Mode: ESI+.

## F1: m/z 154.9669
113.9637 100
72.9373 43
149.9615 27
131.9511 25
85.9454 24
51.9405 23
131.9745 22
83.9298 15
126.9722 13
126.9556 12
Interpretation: Likely inorganic or metal-containing ion. RT 0.1 min.

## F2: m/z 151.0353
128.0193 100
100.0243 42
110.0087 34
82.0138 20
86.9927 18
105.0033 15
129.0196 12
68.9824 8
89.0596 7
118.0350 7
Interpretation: Likely magnesium adduct ion: MgC5H7N2O2+. RT 0.1 min.

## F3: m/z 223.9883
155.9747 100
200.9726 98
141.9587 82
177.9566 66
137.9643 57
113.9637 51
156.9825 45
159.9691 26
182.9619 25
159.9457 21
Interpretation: Likely inorganic or metal-containing ion. RT 0.1 min.

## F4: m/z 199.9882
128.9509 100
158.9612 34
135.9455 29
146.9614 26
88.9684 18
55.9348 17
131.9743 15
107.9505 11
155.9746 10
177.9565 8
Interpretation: Likely inorganic or metal-containing ion. RT 0.1 min.

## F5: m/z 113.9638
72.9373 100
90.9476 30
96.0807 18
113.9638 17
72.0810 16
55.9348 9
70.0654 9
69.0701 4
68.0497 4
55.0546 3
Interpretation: Likely iron adduct ion: FeC2H4NO+. RT 0.1 min.

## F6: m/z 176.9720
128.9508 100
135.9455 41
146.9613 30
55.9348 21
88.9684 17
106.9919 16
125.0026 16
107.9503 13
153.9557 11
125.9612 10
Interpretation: Likely inorganic or metal-containing ion. RT 0.1 min.

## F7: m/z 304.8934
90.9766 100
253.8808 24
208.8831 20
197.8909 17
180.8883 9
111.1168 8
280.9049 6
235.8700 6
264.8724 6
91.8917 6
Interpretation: Likely inorganic or metal-containing ion. RT 0.1 min.

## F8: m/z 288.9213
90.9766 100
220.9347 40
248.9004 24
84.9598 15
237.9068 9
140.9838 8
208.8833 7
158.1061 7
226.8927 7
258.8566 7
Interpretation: Likely inorganic or metal-containing ion. RT 0.1 min.

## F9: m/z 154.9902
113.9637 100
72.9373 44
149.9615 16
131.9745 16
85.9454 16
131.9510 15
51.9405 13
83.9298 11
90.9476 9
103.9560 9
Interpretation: Likely inorganic or metal-containing ion. RT 0.1 min.

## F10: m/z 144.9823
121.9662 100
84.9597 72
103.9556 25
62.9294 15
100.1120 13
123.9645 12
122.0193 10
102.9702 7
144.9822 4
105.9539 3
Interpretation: Likely inorganic or metal-containing ion. RT 0.1 min.

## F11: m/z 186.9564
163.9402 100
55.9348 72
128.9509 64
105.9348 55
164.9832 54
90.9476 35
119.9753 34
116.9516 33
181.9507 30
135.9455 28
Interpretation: Likely inorganic or metal-containing ion. RT 0.1 min.

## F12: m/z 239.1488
89.0597 100 C4H9O2+ (piece *CCOCCO)
133.0861 39 C6H13O3+ (piece *CCOCCOCCO)
73.0286 30 C3H5O2+
195.1231 30 C8H19O5+ loss of C2H4O
216.9503 29
84.9597 17
93.9742 10
234.9613 9
90.9765 9
151.0962 8 C6H15O4+ (piece *OCCOCCOCCO)
Interpretation: Likely pentaethylene glycol, OCCOCCOCCOCCOCCO (C10H22O6, [M+H]+). Likely class: Organooxygen compounds. RT 0.1 min.
Candidates for C10H22O6 [M+H]+, with the chance of each: pentaethylene glycol, OCCOCCOCCOCCOCCO (71%) | none of these (29%)

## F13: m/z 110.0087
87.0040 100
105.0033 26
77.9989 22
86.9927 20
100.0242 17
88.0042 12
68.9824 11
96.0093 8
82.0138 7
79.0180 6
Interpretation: Likely magnesium adduct ion: MgC3H4NO2+. RT 0.1 min.

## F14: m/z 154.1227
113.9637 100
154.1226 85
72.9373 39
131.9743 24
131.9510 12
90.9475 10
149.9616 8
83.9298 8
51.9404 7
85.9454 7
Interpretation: Likely inorganic or metal-containing ion. RT 0.2 min.

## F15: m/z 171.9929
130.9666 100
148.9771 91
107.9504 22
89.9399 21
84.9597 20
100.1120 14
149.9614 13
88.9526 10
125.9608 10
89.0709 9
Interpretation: Likely inorganic or metal-containing ion. RT 0.2 min.

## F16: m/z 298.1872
239.1137 100 C10H15N4O3+ loss of C3H9N
193.1087 50 C9H13N4O+
110.0714 31 C5H8N3+
298.1873 20 precursor
166.0975 12 C8H12N3O+
178.0976 11 C9H12N3O+
240.1179 10
281.0294 8
188.9559 7
195.0881 7 C8H11N4O2+
Interpretation: Tentative composition C13H24N5O3+. RT 0.2 min.

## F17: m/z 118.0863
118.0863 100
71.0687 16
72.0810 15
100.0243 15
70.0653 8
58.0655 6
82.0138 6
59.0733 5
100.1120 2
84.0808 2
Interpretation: The ion is C5H12NO2+. RT 0.2 min.

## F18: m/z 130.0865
84.0808 100 C5H10N+ loss of CH2O2
130.0865 45 precursor
84.0444 13 C4H6NO+ loss of C2H6O
85.0842 6
Interpretation: Tentatively Pipecolic acid, O=C(O)C1CCCCN1 (C6H11NO2, [M+H]+). Likely class: Carboxylic acids and derivatives. RT 0.2 min.
Candidates for C6H11NO2 [M+H]+, with the chance of each: Pipecolic acid, O=C(O)C1CCCCN1 (70%) | none of these (30%)

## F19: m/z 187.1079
70.0653 100 C4H8N+
116.0707 21 C5H10NO2+ loss of C3H5NO
187.1079 19 precursor
72.0810 13 C4H10N+
126.0914 6 C7H12NO+ loss of CH3NO2
71.0687 4
84.0808 4
84.0444 4
100.0392 2
130.0500 2
Interpretation: [M+H]+ of C8H14N2O3; a weak lead is Alanyl-proline, CC(N)C(=O)N1CCCC1C(=O)O or something close to it. Likely class: Carboxylic acids and derivatives. RT 0.3 min.
Candidates for C8H14N2O3 [M+H]+, with the chance of each: Alanyl-proline, CC(N)C(=O)N1CCCC1C(=O)O (61%) | none of these (39%)

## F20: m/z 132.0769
90.0549 100 C3H8NO2+ loss of CH2N2
132.0769 64 precursor
74.0238 20 C2H4NO2+ loss of C2H6N2
87.0553 13 C3H7N2O+ loss of CH3NO
87.0263 11
86.0964 10
88.0393 8 C3H6NO2+ loss of CH4N2
70.0653 7
61.0110 5
116.0706 4
Interpretation: Likely Creatine, CN(CC(=O)O)C(=N)N (C4H9N3O2, [M+H]+). Likely class: Carboxylic acids and derivatives. RT 0.3 min.
Candidates for C4H9N3O2 [M+H]+, with the chance of each: Creatine, CN(CC(=O)O)C(=N)N (87%) | none of these (13%)

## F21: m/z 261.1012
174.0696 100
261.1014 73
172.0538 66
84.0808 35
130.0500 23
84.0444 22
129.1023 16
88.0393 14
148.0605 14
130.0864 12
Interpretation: Candidate ion formulas, none certain: C9H17N4O3S+ (81% of fragment height). If right, neutral C9H16N4O3S, [M+H]+. Under C9H17N4O3S+: assigned ions: 174.0696 C6H12N3OS+, 172.0538 C6H10N3OS+, 130.0864 C6H12NO2+, 130.0500 C5H8NO3+, 129.1023 C6H13N2O+, 88.0393 C3H6NO2+, 84.0808 C5H10N+, 84.0444 C4H6NO+. RT 0.3 min.

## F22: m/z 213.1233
70.0654 100 C4H8N+
213.1234 36 precursor
116.0706 27 C5H10NO2+ loss of C5H7NO
71.0687 5
110.0713 4
Interpretation: [M+H]+ of C10H16N2O3; probably Pro-Pro, O=C(O)C1CCCN1C(=O)C1CCCN1 or a near isomer. Likely class: Carboxylic acids and derivatives. RT 0.3 min.
Candidates for C10H16N2O3 [M+H]+, with the chance of each: Pro-Pro, O=C(O)C1CCCN1C(=O)C1CCCN1 (74%) | none of these (26%)

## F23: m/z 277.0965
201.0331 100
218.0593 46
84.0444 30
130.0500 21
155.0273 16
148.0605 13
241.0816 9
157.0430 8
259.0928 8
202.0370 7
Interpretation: Candidate ion formulas, none certain: C9H17N4O4S+ (82% of fragment height). If right, neutral C9H16N4O4S, [M+H]+. Under C9H17N4O4S+: peaks explained: 218.0593 C7H12N3O3S+, 201.0331 C7H9N2O3S+, 157.0430 C6H9N2OS+, 155.0273 C6H7N2OS+, 148.0605 C5H10NO4+, 130.0500 C5H8NO3+, 84.0444 C4H6NO+. RT 0.3 min.

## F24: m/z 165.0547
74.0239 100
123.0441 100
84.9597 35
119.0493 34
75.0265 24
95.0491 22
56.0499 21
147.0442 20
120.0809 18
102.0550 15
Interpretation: Neutral losses: H2O to 147.0442, C2H2O to 123.0441, CH2O2 to 119.0493. Small ions: 123.0441 C7H7O2+, 102.0550 C4H8NO2+, 95.0491 C6H7O+, 56.0499 C3H6N+. RT 0.3 min.

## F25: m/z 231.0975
116.0707 100 C5H10NO2+
196.0607 73 C9H10NO4+ loss of H2O + NH3
70.0654 62 C4H8N+
171.0764 32 C7H11N2O3+ loss of C2H4O2
213.0871 23 C9H13N2O4+ loss of H2O
88.0393 22 C3H6NO2+
195.0768 18 C9H11N2O3+ loss of 2 H2O
72.0810 17 C4H10N+
231.0974 15 precursor
100.0756 13 C5H10NO+
Interpretation: [M+H]+ of C9H14N2O5; a weak lead is Aspartyl-proline, NC(CC(=O)O)C(=O)N1CCCC1C(=O)O or something close to it. Likely class: Carboxylic acids and derivatives. RT 0.3 min.
Candidates for C9H14N2O5 [M+H]+, with the chance of each: Aspartyl-proline, NC(CC(=O)O)C(=O)N1CCCC1C(=O)O (66%) | none of these (34%)

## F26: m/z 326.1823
70.0653 100 C4H8N+
110.0713 54 C5H8N3+
213.0870 33 C9H13N2O4+
116.0707 29 C5H10NO2+
121.0397 26 C6H5N2O+
213.1233 24 C10H17N2O3+
136.0759 23 C8H10NO+
86.0964 22 C5H12N+
195.0879 20 C8H11N4O2+
308.1126 19
Interpretation: [M+H]+ of C14H23N5O4; a weak lead is CC(N)C(=O)NC(Cc1cnc[nH]1)C(=O)NC(C(=O)O)C(C)C or something close to it. Likely class: Polypeptides. This scan alone may not settle the call. RT 0.3 min.
Candidates for C14H23N5O4 [M+H]+, with the chance of each: CC(N)C(=O)NC(Cc1cnc[nH]1)C(=O)NC(C(=O)O)C(C)C (51%) | none of these (49%)

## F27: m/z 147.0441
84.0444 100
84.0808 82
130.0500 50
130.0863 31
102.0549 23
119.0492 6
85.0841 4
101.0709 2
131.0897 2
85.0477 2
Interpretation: Small ions: 84.0808 C5H10N+, 84.0444 C4H6NO+. Commonly read as 84.0808 (lysine or pipecolate immonium), 84.0444 (glutamate or glutamine fragment), though other structures fit. RT 0.4 min.

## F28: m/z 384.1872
132.1021 100 C6H14NO2+
86.0964 69 C5H12N+
137.0460 56 C5H5N4O+
110.0713 12 C5H8N3+
156.0767 11 C6H10N3O2+
251.1023 9 C12H15N2O4+
136.0759 6 C8H10NO+
133.1053 6
70.0654 3
116.0706 3
Interpretation: Likely formula C16H25N5O6 ([M+H]+, ion C16H26N5O6+). This scan alone may not settle the call. RT 0.4 min.

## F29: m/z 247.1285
183.1130 100 C9H15N2O2+ loss of CH2O2 + H2O
229.1181 56 C10H17N2O4+ loss of H2O
118.0863 50 C5H12NO2+
72.0810 48 C4H10N+
84.0444 41 C4H6NO+
86.0964 12 C5H12N+
184.1164 11
102.0549 11 C4H8NO2+
230.1220 6
211.1077 6 C10H15N2O3+ loss of 2 H2O
Interpretation: [M+H]+ of C10H18N2O5; a weak lead is H-glu-val-oh, CC(C)C(NC(=O)C(N)CCC(=O)O)C(=O)O or something close to it. Likely class: Carboxylic acids and derivatives. RT 0.4 min.
Candidates for C10H18N2O5 [M+H]+, with the chance of each: H-glu-val-oh, CC(C)C(NC(=O)C(N)CCC(=O)O)C(=O)O (65%) | gamma-glutamylvaline, CC(C)C(NC(=O)CCC(N)C(=O)O)C(=O)O (4%) | none of these (31%)

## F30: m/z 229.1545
229.1544 100 precursor
142.0863 14 C7H12NO2+ loss of C4H9NO
70.0653 8 C4H8N+
60.0811 3 C3H10N+
116.0706 2 C5H10NO2+
72.0809 2 C4H10N+
183.1129 2 C9H15N2O2+ loss of C2H6O
84.0444 2 C4H6NO+
196.0606 2
124.0758 2 C7H10NO+
Interpretation: Tentatively Tmap, CC(C(=O)N1CCCC1C(=O)[O-])[N+](C)(C)C (C11H21N2O3, [M]+). Likely class: Carboxylic acids and derivatives. RT 0.4 min.
Candidates for C11H20N2O3 [M]+, with the chance of each: Tmap, CC(C(=O)N1CCCC1C(=O)[O-])[N+](C)(C)C (68%) | none of these (32%)

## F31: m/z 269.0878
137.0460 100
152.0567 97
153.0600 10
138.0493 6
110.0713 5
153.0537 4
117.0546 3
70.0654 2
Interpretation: Likely Inosine, O=c1nc[nH]c2c1ncn2C1OC(CO)C(O)C1O (C10H12N4O5, [M+H]+). RT 0.4 min.

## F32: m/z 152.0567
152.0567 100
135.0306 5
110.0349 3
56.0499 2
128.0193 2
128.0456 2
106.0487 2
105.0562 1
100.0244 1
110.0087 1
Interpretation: The ion is C5H6N5O+. RT 0.4 min.

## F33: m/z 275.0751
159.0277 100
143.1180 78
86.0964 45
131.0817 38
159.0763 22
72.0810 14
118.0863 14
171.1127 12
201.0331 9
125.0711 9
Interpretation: Likely Deoxyinosine, O=c1[nH]cnc2c1ncn2C1CC(O)C(CO)O1 (C10H12N4O4, [M+Na]+). RT 0.4 min.

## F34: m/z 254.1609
254.1609 100 precursor
195.1130 87 C10H15N2O2+ loss of CH5N3
194.1290 12 C10H16N3O+ loss of CH4N2O
196.1165 10
167.1178 6 C9H15N2O+ loss of C2H5N3O
237.1344 6 C11H17N4O2+ loss of NH3
125.0710 2
137.0460 2
Interpretation: [M+H]+ of C11H19N5O2; a weak lead is Verpacamide A, NC(N)=NCCCC1NC(=O)C2CCCN2C1=O or something close to it. Likely class: Carboxylic acids and derivatives. RT 0.4 min.
Candidates for C11H19N5O2 [M+H]+, with the chance of each: Verpacamide A, NC(N)=NCCCC1NC(=O)C2CCCN2C1=O (60%) | none of these (40%)

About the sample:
Source: Homo sapiens
Acquired on: Q Exactive
Preparation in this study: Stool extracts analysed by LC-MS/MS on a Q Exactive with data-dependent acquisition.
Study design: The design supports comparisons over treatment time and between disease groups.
Sample metadata: time: week 0; material: feces; clinical group: Crohn's disease
Study: Untargeted Metabolomics Samples UCSD
Tags: untargeted metabolomics, LCMS
